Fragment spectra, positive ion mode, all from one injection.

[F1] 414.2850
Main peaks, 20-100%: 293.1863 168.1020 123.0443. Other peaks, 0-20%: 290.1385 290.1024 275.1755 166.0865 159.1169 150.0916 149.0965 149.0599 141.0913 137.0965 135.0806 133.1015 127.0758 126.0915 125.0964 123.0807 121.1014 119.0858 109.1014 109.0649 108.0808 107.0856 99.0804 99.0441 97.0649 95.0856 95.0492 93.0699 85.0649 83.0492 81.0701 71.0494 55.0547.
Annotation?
Best ion formula, uncertain: C22H40NO6+. Estimated probability 0.59. Observed at 218 s.
Peak assignments: 55.0547 = C4H7+ | 71.0494 = C4H7O+ | 81.0701 = C6H9+ | 83.0492 = C5H7O+ | 85.0649 = C5H9O+ | 93.0699 = C7H9+ | 95.0492 = C6H7O+ | 95.0856 = C7H11+ | 97.0649 = C6H9O+ | 99.0441 = C5H7O2+ | 99.0804 = C6H11O+ | 107.0856 = C8H11+ | 108.0808 = C7H10N+ | 109.0649 = C7H9O+ | 109.1014 = C8H13+ | 119.0858 = C9H11+ | 121.1014 = C9H13+ | 123.0443 = C7H7O2+ | 123.0807 = C8H11O+ | 125.0964 = C8H13O+ | 126.0915 = C7H12NO+ | 127.0758 = C7H11O2+ | 133.1015 = C10H13+ | 135.0806 = C9H11O+ | 137.0965 = C9H13O+ | 141.0913 = C8H13O2+ | 149.0599 = C9H9O2+ | 149.0965 = C10H13O+ | 150.0916 = C9H12NO+ | 159.1169 = C12H15+ | 166.0865 = C9H12NO2+ | 168.1020 = C9H14NO2+

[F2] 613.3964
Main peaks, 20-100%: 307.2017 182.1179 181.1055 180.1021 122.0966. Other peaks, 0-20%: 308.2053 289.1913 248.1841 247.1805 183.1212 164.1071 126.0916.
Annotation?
Possibly a dimer of the ion at 307.2017. Small ions: 164.1071 C10H14NO+, 126.0916 C7H12NO+, 122.0966 C8H12N+. Formula candidates: C34H53N4O6+ (score 0.12, explains 93%). Observed at 220 s.

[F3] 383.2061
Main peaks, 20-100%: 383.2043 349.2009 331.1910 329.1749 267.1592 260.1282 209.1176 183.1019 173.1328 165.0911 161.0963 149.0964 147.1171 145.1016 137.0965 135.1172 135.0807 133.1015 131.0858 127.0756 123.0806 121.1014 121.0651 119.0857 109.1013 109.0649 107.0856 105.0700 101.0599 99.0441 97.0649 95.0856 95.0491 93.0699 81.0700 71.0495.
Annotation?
Likely formula C20H30O7 ([M+H]+, ion C20H31O7+). A better scan would help confirm this. Estimated probability 0.82. Observed at 225 s.
Peak assignments: 71.0495 = C4H7O+ | 81.0700 = C6H9+ | 93.0699 = C7H9+ | 95.0491 = C6H7O+ | 95.0856 = C7H11+ | 97.0649 = C6H9O+ | 99.0441 = C5H7O2+ | 101.0599 = C5H9O2+ | 105.0700 = C8H9+ | 107.0856 = C8H11+ | 109.0649 = C7H9O+ | 109.1013 = C8H13+ | 119.0857 = C9H11+ | 121.0651 = C8H9O+ | 121.1014 = C9H13+ | 123.0806 = C8H11O+ | 127.0756 = C7H11O2+ | 131.0858 = C10H11+ | 133.1015 = C10H13+ | 135.0807 = C9H11O+ | 135.1172 = C10H15+ | 137.0965 = C9H13O+ | 145.1016 = C11H13+ | 147.1171 = C11H15+ | 149.0964 = C10H13O+ | 161.0963 = C11H13O+ | 165.0911 = C10H13O2+ | 173.1328 = C13H17+ | 183.1019 = C10H15O3+ | 209.1176 = C12H17O3+ (loss of C8H14O4) | 267.1592 = C15H23O4+ (loss of C5H8O3) | 329.1749 = C20H25O4+ (loss of 3 H2O) | 383.2043 = C20H31O7+ precursor

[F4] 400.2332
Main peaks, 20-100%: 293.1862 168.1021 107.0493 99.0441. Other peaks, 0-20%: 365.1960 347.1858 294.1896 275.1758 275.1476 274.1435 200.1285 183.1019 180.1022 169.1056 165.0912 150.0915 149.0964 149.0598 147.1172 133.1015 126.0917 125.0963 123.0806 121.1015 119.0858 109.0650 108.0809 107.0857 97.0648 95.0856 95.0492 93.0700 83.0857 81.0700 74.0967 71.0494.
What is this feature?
Ion formula C20H34NO7+; adduct and structure open. A better scan would help confirm this. Estimated probability 0.98. Observed at 225 s.
Peak assignments: 71.0494 = C4H7O+ | 81.0700 = C6H9+ | 83.0857 = C6H11+ | 93.0700 = C7H9+ | 95.0492 = C6H7O+ | 95.0856 = C7H11+ | 97.0648 = C6H9O+ | 99.0441 = C5H7O2+ | 107.0493 = C7H7O+ | 107.0857 = C8H11+ | 109.0650 = C7H9O+ | 119.0858 = C9H11+ | 121.1015 = C9H13+ | 123.0806 = C8H11O+ | 125.0963 = C8H13O+ | 133.1015 = C10H13+ | 147.1172 = C11H15+ | 149.0598 = C9H9O2+ | 149.0964 = C10H13O+ | 150.0915 = C9H12NO+ | 165.0912 = C10H13O2+ | 168.1021 = C9H14NO2+ | 180.1022 = C10H14NO2+ | 183.1019 = C10H15O3+ | 200.1285 = C10H18NO3+ | 347.1858 = C20H27O5+ (loss of 2 H2O + NH3) | 365.1960 = C20H29O6+ (loss of H2O + NH3)

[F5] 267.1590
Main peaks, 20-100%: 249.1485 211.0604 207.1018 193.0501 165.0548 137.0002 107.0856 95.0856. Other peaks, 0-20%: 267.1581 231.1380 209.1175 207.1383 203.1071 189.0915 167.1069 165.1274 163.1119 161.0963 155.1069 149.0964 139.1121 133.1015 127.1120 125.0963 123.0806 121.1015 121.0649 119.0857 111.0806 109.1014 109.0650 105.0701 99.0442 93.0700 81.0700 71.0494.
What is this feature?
Ion formula C15H23O4+; adduct and structure open. A better scan would help confirm this. Estimated probability 0.98. Observed at 228 s.
Peak assignments: 71.0494 = C4H7O+ (loss of C11H16O3) | 81.0700 = C6H9+ (loss of C9H14O4) | 93.0700 = C7H9+ (loss of C8H14O4) | 95.0856 = C7H11+ (loss of C8H12O4) | 99.0442 = C5H7O2+ (loss of C10H16O2) | 105.0701 = C8H9+ (loss of C7H14O4) | 107.0856 = C8H11+ (loss of C7H12O4) | 109.0650 = C7H9O+ (loss of C8H14O3) | 109.1014 = C8H13+ (loss of C7H10O4) | 111.0806 = C7H11O+ (loss of C8H12O3) | 119.0857 = C9H11+ (loss of C6H12O4) | 121.0649 = C8H9O+ (loss of C7H14O3) | 121.1015 = C9H13+ (loss of C6H10O4) | 123.0806 = C8H11O+ (loss of C7H12O3) | 125.0963 = C8H13O+ (loss of C7H10O3) | 127.1120 = C8H15O+ (loss of C7H8O3) | 133.1015 = C10H13+ (loss of C5H10O4) | 139.1121 = C9H15O+ (loss of C6H8O3) | 149.0964 = C10H13O+ (loss of C5H10O3) | 155.1069 = C9H15O2+ (loss of C6H8O2) | 161.0963 = C11H13O+ (loss of C4H10O3) | 163.1119 = C11H15O+ (loss of C4H8O3) | 165.0548 = C9H9O3+ (loss of C6H14O) | 165.1274 = C11H17O+ (loss of C4H6O3) | 167.1069 = C10H15O2+ (loss of C5H8O2) | 189.0915 = C12H13O2+ (loss of C3H10O2) | 203.1071 = C13H15O2+ (loss of C2H8O2) | 207.1018 = C12H15O3+ (loss of C3H8O) | 207.1383 = C13H19O2+ (loss of C2H4O2) | 209.1175 = C12H17O3+ (loss of C3H6O) | 231.1380 = C15H19O2+ (loss of 2 H2O) | 249.1485 = C15H21O3+ (loss of H2O) | 267.1581 = C15H23O4+ precursor
Possible structures (probability): CC1=COC2OC3(C)CCC4C(C)CCC1C24OO3 as [M+H]+ (5%) | Dihydroartemisinin, CC1CCC2C(C)C(O)OC3OC4(C)CCC1C32OO4 as [M+H-H2O]+ (5%) | other (90%)

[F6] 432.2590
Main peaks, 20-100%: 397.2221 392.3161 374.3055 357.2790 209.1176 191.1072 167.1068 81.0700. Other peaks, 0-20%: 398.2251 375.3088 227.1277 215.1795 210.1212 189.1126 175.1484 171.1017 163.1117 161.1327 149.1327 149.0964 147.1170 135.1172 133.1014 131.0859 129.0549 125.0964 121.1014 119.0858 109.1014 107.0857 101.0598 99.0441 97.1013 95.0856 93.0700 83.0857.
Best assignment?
Likely formula C21H34O8 ([M+NH4]+, ion C21H38NO8+). A better scan would help confirm this. Estimated probability 0.93. Observed at 235 s.
Peak assignments: 81.0700 = C6H9+ | 83.0857 = C6H11+ | 93.0700 = C7H9+ | 95.0856 = C7H11+ | 97.1013 = C7H13+ | 99.0441 = C5H7O2+ | 101.0598 = C5H9O2+ | 107.0857 = C8H11+ | 109.1014 = C8H13+ | 119.0858 = C9H11+ | 121.1014 = C9H13+ | 125.0964 = C8H13O+ | 129.0549 = C6H9O3+ | 131.0859 = C10H11+ | 133.1014 = C10H13+ | 135.1172 = C10H15+ | 147.1170 = C11H15+ | 149.0964 = C10H13O+ | 149.1327 = C11H17+ | 161.1327 = C12H17+ | 163.1117 = C11H15O+ | 167.1068 = C10H15O2+ | 171.1017 = C9H15O3+ | 175.1484 = C13H19+ | 189.1126 = C9H17O4+ | 191.1072 = C12H15O2+ | 209.1176 = C12H17O3+ | 215.1795 = C16H23+ | 227.1277 = C12H19O4+ | 397.2221 = C21H33O7+ (loss of H2O + NH3)

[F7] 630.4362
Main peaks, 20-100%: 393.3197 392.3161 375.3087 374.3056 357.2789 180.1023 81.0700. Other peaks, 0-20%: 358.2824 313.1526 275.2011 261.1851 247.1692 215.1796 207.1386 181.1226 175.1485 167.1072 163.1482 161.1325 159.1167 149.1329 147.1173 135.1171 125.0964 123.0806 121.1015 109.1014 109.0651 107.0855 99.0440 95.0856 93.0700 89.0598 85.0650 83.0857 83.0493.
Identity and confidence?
Small ions: 167.1072 C10H15O2+, 163.1482 C12H19+, 161.1325 C12H17+, 159.1167 C12H15+, 149.1329 C11H17+, 147.1173 C11H15+, 135.1171 C10H15+, 125.0964 C8H13O+, 123.0806 C8H11O+, 121.1015 C9H13+, 109.1014 C8H13+, 109.0651 C7H9O+, 107.0855 C8H11+, 99.0440 C5H7O2+, 95.0856 C7H11+, 93.0700 C7H9+, 89.0598 C4H9O2+, 85.0650 C5H9O+, 83.0857 C6H11+, 83.0493 C5H7O+, 81.0700 C6H9+. Observed at 236 s.

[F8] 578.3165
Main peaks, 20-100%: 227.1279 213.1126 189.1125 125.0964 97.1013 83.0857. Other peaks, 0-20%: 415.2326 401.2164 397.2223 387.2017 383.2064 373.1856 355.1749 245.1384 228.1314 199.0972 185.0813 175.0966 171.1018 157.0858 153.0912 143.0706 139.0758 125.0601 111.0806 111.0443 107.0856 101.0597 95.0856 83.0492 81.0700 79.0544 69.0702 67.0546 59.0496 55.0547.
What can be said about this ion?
Best ion formula, uncertain: C27H48NO12+. Observed at 261 s.
Peak assignments: 55.0547 = C4H7+ | 59.0496 = C3H7O+ | 67.0546 = C5H7+ | 69.0702 = C5H9+ | 79.0544 = C6H7+ | 81.0700 = C6H9+ | 83.0492 = C5H7O+ | 83.0857 = C6H11+ | 95.0856 = C7H11+ | 97.1013 = C7H13+ | 101.0597 = C5H9O2+ | 107.0856 = C8H11+ | 111.0443 = C6H7O2+ | 111.0806 = C7H11O+ | 125.0601 = C7H9O2+ | 125.0964 = C8H13O+ | 139.0758 = C8H11O2+ | 143.0706 = C7H11O3+ | 153.0912 = C9H13O2+ | 157.0858 = C8H13O3+ | 171.1018 = C9H15O3+ | 175.0966 = C8H15O4+ | 185.0813 = C9H13O4+ | 189.1125 = C9H17O4+ | 199.0972 = C10H15O4+ | 213.1126 = C11H17O4+ | 227.1279 = C12H19O4+ | 245.1384 = C12H21O5+ | 355.1749 = C18H27O7+ | 373.1856 = C18H29O8+ | 383.2064 = C20H31O7+ (loss of C7H17NO5) | 387.2017 = C19H31O8+ (loss of C8H17NO4) | 397.2223 = C21H33O7+ (loss of C6H15NO5) | 401.2164 = C20H33O8+ (loss of C7H15NO4) | 415.2326 = C21H35O8+ (loss of C6H13NO4)

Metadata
Organism or sample type: Homo sapiens
MS platform: Q Exactive
Study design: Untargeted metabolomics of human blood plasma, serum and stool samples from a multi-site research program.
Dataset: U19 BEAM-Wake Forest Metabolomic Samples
